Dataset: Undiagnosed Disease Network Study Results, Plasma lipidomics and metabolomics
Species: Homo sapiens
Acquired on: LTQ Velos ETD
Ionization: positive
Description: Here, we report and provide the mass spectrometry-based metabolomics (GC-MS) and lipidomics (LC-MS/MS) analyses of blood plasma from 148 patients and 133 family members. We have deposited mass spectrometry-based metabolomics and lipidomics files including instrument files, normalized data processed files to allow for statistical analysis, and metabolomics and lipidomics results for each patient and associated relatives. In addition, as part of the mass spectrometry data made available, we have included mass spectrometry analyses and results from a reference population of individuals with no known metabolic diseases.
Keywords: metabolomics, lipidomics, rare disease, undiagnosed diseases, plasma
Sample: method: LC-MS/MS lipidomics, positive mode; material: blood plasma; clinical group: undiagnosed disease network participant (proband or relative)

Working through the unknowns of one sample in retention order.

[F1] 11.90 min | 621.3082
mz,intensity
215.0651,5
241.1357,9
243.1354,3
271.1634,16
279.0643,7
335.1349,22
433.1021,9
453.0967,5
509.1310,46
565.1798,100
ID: Ion formula C33H51O7P2+; adduct and structure open. This scan alone may not settle the call. Much of the strong signal is not assigned to this ion.

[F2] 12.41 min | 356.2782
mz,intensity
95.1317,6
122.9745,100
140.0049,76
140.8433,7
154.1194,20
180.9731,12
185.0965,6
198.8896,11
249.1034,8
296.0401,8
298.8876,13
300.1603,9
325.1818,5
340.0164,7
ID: Best ion formula, uncertain: C20H38NO4+. This scan alone may not settle the call. Much of the strong signal is not assigned to this ion.

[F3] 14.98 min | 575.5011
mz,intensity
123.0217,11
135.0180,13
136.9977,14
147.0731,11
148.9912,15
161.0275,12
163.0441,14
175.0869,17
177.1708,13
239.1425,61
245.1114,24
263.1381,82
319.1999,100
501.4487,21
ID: Ion formula C37H67O4+; adduct and structure open. This scan alone may not settle the call. Much of the strong signal is not assigned to this ion.

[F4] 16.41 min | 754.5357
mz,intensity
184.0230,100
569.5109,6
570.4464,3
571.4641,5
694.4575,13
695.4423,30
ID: Tentatively the lipid PC 34:4 (C42H76NO8P, [M+H]+). This ion alone may not settle the call. (p = 0.70).
Peak formulas, by exact mass: 694.4575 C39H67O8P+• | 569.5109 C35H69O5+ | 184.0230 C7H6NO5+

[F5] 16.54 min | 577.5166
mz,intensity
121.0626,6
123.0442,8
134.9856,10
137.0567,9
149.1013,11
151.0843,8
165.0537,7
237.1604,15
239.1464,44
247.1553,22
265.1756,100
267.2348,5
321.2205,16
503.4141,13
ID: Ion formula C37H69O4+; adduct and structure open. This scan alone may not settle the call. Much of the strong signal is not assigned to this ion.

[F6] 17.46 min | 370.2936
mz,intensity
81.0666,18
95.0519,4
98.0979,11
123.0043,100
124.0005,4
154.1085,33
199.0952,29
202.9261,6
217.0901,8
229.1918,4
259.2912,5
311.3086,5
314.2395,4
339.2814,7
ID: Best ion formula, uncertain: C21H40NO4+. This scan alone may not settle the call.

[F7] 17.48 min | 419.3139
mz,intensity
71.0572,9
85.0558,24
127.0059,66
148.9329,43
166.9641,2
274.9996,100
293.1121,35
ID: Best ion formula, uncertain: C26H43O4+. This scan alone may not settle the call. Much of the strong signal is not assigned to this ion.

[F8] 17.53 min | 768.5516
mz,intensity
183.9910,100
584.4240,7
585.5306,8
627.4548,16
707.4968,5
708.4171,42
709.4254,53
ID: Best ion formula, uncertain: C43H79NO8P+. This scan alone may not settle the call. Much of the strong signal is not assigned to this ion.

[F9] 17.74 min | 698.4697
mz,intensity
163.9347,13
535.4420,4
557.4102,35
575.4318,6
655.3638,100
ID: Ion formula C36H70NNaO8P+; adduct and structure open. This scan alone may not settle the call. Much of the strong signal is not assigned to this ion.

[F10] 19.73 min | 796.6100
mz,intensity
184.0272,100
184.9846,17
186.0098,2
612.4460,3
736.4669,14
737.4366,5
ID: Best ion formula, uncertain: C46H85NO7P+. What was isolated is the M+2 isotope of that ion. (p = 0.61)

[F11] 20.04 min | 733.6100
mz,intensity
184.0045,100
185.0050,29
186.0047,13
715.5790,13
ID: Best ion formula, uncertain: C41H84N2O6P+. What was isolated is the M+2 isotope of that ion.

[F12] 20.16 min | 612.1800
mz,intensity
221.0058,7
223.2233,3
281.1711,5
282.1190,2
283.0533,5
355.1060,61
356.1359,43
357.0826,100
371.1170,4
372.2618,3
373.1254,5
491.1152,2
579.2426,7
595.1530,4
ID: Formula candidates: C29H30N3O12+ (score 0.12, explains 81%).

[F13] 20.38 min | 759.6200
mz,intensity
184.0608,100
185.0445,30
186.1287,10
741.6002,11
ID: Best ion formula, uncertain: C46H83N2O6+. (p = 0.81).
Peak formulas, by exact mass: 185.0445 C8H9O5+ | 184.0608 C8H10NO4+

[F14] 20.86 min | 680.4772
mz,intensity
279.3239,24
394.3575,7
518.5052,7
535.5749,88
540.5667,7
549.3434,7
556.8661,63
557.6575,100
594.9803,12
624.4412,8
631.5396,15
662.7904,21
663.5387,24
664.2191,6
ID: Ion formula C42H67NO4P+; adduct and structure open. This ion alone may not settle the call. Much of the strong signal is not assigned to this ion.

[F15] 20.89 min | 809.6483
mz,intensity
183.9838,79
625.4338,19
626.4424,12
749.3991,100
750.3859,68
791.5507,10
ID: Best ion formula, uncertain: C47H90N2O6P+. This scan alone may not settle the call. Much of the strong signal is not assigned to this ion.

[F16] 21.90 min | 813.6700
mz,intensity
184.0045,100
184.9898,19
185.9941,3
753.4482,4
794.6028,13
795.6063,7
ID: Best ion formula, uncertain: C47H92N2O6P+. What was isolated is the M+2 isotope of that ion.

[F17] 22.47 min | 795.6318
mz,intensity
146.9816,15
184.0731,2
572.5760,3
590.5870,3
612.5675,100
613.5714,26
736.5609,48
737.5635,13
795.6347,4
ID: Ion C44H89N2NaO6P+, likely [M+Na]+ of C44H89N2O6P; structure open. (p = 0.78).
Peak formulas, by exact mass: 795.6347 precursor | 736.5609 C41H80NNaO6P+ (C3H9N lost) | 146.9816 C2H5NaO4P+

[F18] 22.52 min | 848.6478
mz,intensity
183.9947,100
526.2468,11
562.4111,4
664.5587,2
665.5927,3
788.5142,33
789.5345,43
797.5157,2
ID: Best ion formula, uncertain: C50H91NO7P+. This scan alone may not settle the call. (p = 0.69)

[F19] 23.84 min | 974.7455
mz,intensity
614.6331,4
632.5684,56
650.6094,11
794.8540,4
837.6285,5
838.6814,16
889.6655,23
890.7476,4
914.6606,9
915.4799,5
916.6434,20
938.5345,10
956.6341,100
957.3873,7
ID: Ion formula C54H104NO13+; adduct and structure open. This scan alone may not settle the call.

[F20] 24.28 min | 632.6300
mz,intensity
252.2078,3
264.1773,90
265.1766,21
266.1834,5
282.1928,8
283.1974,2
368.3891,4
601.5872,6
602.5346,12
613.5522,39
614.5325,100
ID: Ion formula C42H82NO2+; adduct and structure open. This scan alone may not settle the call. Much of the strong signal is not assigned to this ion.

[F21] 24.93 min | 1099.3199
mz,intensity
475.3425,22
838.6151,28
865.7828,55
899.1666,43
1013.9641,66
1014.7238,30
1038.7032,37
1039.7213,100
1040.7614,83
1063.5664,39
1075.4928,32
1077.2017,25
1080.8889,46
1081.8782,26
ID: Best ion formula, uncertain: C50H60NaO26+.

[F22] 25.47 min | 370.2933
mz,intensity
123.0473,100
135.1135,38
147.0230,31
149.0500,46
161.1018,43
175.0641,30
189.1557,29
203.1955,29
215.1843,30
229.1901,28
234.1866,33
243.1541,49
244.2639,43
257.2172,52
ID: Best ion formula, uncertain: C21H40NO4+. Much of the strong signal is not assigned to this ion.

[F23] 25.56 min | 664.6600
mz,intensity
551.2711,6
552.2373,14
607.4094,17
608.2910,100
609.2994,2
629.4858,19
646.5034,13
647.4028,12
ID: Best ion formula, uncertain: C43H86NO3+. This scan alone may not settle the call. Much of the strong signal is not assigned to this ion.

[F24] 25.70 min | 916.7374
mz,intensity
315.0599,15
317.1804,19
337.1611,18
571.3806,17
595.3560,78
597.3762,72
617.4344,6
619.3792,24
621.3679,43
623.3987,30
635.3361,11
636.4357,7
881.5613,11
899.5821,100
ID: Best ion formula, uncertain: C59H98NO6+. This scan alone may not settle the call. Much of the strong signal is not assigned to this ion.

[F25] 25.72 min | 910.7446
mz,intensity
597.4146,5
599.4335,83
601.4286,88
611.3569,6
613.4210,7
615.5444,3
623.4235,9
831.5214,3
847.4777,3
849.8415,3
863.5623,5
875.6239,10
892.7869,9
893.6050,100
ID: Best ion formula, uncertain: C57H100NO7+. This scan alone may not settle the call.

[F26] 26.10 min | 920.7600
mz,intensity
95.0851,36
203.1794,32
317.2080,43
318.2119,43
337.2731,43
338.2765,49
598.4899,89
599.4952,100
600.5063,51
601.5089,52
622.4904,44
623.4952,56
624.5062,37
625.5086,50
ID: Best ion formula, uncertain: C59H100NO6+. What was isolated is the M+2 isotope of that ion.

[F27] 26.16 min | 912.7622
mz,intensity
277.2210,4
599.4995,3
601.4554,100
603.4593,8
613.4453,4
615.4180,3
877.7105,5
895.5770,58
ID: Best ion formula, uncertain: C57H102NO7+. This scan alone may not settle the call. Much of the strong signal is not assigned to this ion.

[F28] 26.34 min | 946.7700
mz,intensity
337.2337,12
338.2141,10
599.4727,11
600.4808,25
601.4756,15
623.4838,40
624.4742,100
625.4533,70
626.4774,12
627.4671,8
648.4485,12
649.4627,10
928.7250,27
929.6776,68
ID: Best ion formula, uncertain: C61H102NO6+. What was isolated is the M+2 isotope of that ion.

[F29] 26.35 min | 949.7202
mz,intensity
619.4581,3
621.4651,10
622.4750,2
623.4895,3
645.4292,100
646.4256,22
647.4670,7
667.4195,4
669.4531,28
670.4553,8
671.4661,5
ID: Ion formula C61H98NaO6+; adduct and structure open. This scan alone may not settle the call.
